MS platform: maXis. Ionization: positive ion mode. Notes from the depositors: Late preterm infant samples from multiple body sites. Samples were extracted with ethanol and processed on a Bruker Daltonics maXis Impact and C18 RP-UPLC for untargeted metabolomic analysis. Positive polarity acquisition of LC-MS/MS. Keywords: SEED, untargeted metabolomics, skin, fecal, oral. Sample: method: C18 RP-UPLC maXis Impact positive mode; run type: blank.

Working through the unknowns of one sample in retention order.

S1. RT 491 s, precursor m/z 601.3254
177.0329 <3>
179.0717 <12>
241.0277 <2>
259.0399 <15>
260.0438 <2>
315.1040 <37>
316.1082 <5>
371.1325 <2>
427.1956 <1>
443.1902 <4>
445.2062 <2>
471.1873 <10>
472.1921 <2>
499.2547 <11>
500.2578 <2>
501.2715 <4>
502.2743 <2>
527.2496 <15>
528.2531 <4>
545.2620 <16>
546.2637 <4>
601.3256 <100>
Precursor loses C4H8 to 545.2620. Ranked ion formulas (unconfirmed): C30H49O12+ 0.18. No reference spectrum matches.

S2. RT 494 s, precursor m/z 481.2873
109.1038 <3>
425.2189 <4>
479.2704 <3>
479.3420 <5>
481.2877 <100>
Ion formula probably C32H37N2O2+. A better scan would help confirm this.

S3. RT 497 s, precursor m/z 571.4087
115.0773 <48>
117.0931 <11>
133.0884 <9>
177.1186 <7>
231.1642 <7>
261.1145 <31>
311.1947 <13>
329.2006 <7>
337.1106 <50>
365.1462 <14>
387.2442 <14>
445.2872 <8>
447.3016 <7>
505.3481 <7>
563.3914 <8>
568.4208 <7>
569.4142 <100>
Low-mass fragments fit 117.0931 C6H13O2+, 115.0773 C6H11O2+. Formula: undetermined. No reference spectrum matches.

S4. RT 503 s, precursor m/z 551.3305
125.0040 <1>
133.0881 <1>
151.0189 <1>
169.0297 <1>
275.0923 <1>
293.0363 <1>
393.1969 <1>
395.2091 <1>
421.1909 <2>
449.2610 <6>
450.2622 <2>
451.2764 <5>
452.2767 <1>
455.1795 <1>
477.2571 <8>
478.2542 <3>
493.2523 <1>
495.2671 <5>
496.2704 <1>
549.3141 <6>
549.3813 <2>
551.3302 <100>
Ion formula probably C33H44FN2O4+. A better scan would help confirm this.
Possible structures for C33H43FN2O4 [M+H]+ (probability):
- Cc1nc2c(cc(C3CCC(C)(C)CC3)n2C)c(-c2cc(F)c3c(c2C)CCCO3)c1C(OC(C)(C)C)C(=O)O, p=27%
- other, p=73%
Fragment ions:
- 393.1969 C24H26FN2O2+
- 421.1909 C25H26FN2O3+
- 477.2571 C29H34FN2O3+
- 493.2523 C29H34FN2O4+
- 495.2671 C29H36FN2O4+
- 551.3302 C33H44FN2O4+ (precursor)

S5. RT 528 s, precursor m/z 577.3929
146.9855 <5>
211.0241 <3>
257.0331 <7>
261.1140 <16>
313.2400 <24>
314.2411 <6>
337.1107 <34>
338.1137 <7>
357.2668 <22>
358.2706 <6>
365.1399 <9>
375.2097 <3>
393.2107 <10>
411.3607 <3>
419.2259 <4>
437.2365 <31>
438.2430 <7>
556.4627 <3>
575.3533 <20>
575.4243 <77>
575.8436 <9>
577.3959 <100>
Ion formula probably C28H58NaO10+.

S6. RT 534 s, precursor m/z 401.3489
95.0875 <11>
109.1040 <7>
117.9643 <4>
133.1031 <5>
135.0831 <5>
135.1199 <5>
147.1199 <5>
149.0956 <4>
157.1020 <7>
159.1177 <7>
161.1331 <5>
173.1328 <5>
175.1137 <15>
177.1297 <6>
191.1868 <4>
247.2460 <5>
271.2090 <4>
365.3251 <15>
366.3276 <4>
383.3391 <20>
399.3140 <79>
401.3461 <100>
Precursor loses H2O to 383.3391, 2 H2O to 365.3251. Low-mass fragments fit 95.0875 C7H11+. Formula: undetermined. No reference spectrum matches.

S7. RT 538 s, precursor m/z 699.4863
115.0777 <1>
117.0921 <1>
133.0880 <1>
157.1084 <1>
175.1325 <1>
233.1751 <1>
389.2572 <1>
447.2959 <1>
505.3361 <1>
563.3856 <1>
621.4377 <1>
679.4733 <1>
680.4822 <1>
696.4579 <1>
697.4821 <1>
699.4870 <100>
Ion formula probably C38H69NO8P+. What was isolated is the M+1 isotope of that ion.

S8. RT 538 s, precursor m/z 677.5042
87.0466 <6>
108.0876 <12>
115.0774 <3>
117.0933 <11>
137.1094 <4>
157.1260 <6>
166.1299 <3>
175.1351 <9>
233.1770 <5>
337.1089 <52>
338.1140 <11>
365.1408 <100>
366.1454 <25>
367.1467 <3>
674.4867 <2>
Ion formula probably C37H70N2NaO7+. A better scan would help confirm this.

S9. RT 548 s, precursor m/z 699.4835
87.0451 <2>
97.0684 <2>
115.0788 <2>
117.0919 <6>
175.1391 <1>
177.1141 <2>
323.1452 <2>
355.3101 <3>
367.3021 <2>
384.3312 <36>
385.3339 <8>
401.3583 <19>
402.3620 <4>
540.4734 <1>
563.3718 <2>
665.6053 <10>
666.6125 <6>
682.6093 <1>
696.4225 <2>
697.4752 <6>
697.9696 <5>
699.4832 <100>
Tentatively the lipid PC 30:4 (C38H68NO8P, [M+H]+). What was isolated is the M+1 isotope of that ion.

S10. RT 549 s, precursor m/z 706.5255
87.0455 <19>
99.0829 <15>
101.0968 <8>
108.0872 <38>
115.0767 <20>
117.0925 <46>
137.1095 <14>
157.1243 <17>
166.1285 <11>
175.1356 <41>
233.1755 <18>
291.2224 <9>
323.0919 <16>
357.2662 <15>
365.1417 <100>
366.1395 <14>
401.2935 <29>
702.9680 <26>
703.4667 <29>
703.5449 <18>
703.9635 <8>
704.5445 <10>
Low-mass fragments fit 157.1243 C9H17O2+, 87.0455 C4H7O2+. Formula: undetermined. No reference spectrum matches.

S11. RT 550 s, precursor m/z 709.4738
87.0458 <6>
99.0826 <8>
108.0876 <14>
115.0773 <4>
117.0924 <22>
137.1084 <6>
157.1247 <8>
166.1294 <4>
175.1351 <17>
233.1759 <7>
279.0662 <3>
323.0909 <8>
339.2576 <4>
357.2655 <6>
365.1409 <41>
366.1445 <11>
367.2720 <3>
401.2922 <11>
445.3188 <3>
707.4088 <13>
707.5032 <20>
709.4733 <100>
Low-mass fragments fit 137.1084 C8H13N2+, 115.0773 C6H11O2+, 87.0458 C4H7O2+. Formula: undetermined. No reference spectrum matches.

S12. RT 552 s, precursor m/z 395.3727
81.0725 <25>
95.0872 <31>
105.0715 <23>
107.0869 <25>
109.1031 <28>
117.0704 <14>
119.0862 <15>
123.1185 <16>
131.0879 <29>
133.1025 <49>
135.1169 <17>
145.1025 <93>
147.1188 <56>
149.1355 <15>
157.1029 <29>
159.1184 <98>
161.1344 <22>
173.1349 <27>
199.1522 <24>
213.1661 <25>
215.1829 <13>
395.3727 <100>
Ion formula probably C29H47+. Likely class: Steroids and steroid derivatives. A better scan would help confirm this.
Possible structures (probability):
- Ikshusterol, CCC(CCC(C)C1CCC2C3C(O)C=C4CC(O)CCC4(C)C3CCC12C)C(C)C as [M+H-2H2O]+, p=13%
- Stigmast-4-ene-3,6-diol, CCC(CCC(C)C1CCC2C3CC(O)C4=CC(O)CCC4(C)C3CCC12C)C(C)C as [M+H-2H2O]+, p=3%
- CCC(CCC(C)C1CCC2C3C=CC4=CC=CCC4(C)C3CCC12C)C(C)C as [M+H]+, p=3%
- other, p=81%
Fragment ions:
- 95.0872 C7H11+
- 105.0715 C8H9+
- 107.0869 C8H11+
- 109.1031 C8H13+
- 117.0704 C9H9+
- 119.0862 C9H11+
- 123.1185 C9H15+
- 133.1025 C10H13+
- 135.1169 C10H15+
- 145.1025 C11H13+
- 147.1188 C11H15+
- 157.1029 C12H13+
- 159.1184 C12H15+
- 161.1344 C12H17+
- 213.1661 C16H21+
- 395.3727 C29H47+ (precursor)

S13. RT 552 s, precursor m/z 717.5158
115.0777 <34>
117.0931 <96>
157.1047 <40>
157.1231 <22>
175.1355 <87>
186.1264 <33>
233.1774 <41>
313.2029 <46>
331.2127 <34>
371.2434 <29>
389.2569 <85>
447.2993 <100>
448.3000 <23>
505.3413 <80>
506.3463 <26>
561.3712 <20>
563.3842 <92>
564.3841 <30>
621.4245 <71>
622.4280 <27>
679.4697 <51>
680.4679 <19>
Low-mass fragments fit 117.0931 C6H13O2+. Formula: undetermined. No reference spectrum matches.

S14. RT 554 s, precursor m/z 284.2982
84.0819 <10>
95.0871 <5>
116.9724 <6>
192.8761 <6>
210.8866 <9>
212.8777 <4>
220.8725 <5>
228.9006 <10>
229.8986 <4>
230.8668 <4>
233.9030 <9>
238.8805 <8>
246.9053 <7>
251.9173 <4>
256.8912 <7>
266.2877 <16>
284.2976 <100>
Likely formula C18H37NO ([M+H]+, ion C18H38NO+).

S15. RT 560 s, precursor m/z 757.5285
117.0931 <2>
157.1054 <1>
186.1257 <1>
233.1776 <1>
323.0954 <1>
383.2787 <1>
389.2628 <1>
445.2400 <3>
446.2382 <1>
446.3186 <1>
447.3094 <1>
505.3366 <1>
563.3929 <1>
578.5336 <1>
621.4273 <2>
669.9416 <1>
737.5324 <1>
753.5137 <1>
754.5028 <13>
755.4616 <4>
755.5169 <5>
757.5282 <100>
Ion formula probably C42H75N2NaO6P+. Another ion of the same compound would help confirm this.

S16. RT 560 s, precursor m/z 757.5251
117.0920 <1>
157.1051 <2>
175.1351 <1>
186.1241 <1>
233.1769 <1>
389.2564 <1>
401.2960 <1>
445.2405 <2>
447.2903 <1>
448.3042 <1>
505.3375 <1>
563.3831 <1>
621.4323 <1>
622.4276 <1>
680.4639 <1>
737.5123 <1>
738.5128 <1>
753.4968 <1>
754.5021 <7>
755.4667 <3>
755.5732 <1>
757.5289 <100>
Ion formula probably C42H75N2NaO6P+. Another ion of the same compound would help confirm this.

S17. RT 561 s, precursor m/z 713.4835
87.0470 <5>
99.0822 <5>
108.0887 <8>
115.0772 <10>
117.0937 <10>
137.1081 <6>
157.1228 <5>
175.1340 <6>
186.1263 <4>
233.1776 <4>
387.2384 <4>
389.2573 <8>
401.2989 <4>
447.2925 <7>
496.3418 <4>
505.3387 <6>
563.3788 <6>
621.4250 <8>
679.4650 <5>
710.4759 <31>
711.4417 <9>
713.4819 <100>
Low-mass fragments fit 137.1081 C8H13N2+, 115.0772 C6H11O2+, 99.0822 C6H11O+. Formula: undetermined. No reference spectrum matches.

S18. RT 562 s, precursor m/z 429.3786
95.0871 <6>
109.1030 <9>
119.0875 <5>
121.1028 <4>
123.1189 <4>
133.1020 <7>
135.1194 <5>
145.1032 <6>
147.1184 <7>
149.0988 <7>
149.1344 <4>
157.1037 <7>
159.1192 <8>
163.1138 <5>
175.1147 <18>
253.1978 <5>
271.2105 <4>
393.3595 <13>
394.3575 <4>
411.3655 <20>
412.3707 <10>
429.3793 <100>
Precursor loses H2O to 411.3655, 2 H2O to 393.3595. Low-mass fragments fit 149.1344 C11H17+, 123.1189 C9H15+, 121.1028 C9H13+, 109.1030 C8H13+, 95.0871 C7H11+. Formula: undetermined. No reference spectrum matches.

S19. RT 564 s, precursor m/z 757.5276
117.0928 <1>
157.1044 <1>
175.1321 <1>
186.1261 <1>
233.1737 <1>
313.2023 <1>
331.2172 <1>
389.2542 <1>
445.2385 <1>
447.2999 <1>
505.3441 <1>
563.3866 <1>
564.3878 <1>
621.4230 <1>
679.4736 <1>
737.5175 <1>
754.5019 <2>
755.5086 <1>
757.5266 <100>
Ion formula probably C42H75N2NaO6P+. Another ion of the same compound would help confirm this.
Fragment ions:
- 117.0928 C6H13O2+
- 175.1321 C9H19O3+
- 679.4736 C36H69N2NaO6P+
- 757.5266 C42H75N2NaO6P+ (precursor)

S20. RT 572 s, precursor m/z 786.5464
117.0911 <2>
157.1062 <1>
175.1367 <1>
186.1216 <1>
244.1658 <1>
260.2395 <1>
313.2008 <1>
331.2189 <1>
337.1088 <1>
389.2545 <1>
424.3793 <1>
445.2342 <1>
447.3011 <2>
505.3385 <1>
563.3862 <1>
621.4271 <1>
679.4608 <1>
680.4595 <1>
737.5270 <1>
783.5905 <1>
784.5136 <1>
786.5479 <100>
Tentatively the lipid PC O-36:6 (C44H78NO7P, [M+Na]+). Another ion of the same compound would help confirm this.
Fragment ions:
- 117.0911 C6H13O2+
- 244.1658 C14H23NNaO+
- 260.2395 C18H30N+
- 786.5479 C44H78NNaO7P+ (precursor)

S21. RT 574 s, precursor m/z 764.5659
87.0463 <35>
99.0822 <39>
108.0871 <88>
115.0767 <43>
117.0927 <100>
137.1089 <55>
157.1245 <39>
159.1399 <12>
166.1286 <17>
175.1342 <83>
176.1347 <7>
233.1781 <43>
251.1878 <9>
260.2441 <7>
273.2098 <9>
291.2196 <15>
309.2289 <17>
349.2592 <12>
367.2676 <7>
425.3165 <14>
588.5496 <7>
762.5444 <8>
Tentatively the lipid PC O-36:6 (C44H78NO7P, [M+H]+). A better scan would help confirm this.
Fragment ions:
- 99.0822 C6H11O+
- 115.0767 C6H11O2+
- 117.0927 C6H13O2+
- 159.1399 C9H19O2+
- 175.1342 C9H19O3+
- 425.3165 C25H46O3P+

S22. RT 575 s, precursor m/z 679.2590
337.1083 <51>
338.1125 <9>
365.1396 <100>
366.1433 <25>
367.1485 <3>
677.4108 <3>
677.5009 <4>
Ranked ion formulas (unconfirmed): C33H43O15+ 0.48. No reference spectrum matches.
